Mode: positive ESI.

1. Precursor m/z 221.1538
119.0854 / 164 C9H11+ (C5H10O2 lost); 133.1014 / 189 C10H13+ (C4H8O2 lost); 161.0961 / 216 C11H13O+ (C3H8O lost); 161.1327 / 222 C12H17+ (C2H4O2 lost); 175.1483 / 310 C13H19+ (CH2O2 lost); 179.1429 / 165 C12H19O+ (C2H2O lost); 185.0822 / 339; 186.0901 / 1000; 203.1431 / 348 C14H19O+ (H2O lost); 221.1538 / 887 C14H21O2+ (precursor)
Interpretation: Composition C14H21O2+; not identified further. This ion alone may not settle the call. Estimated probability 0.97. tR 491 s.

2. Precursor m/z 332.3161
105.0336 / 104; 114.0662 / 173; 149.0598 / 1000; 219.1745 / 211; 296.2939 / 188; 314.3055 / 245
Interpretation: Likely formula C19H41NO3 ([M+H]+, ion C19H42NO3+). tR 491 s.

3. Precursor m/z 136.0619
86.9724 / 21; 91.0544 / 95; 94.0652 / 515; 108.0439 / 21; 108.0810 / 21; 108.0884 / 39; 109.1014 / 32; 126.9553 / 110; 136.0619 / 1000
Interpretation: Tentative composition C5H6N5+. tR 491 s.
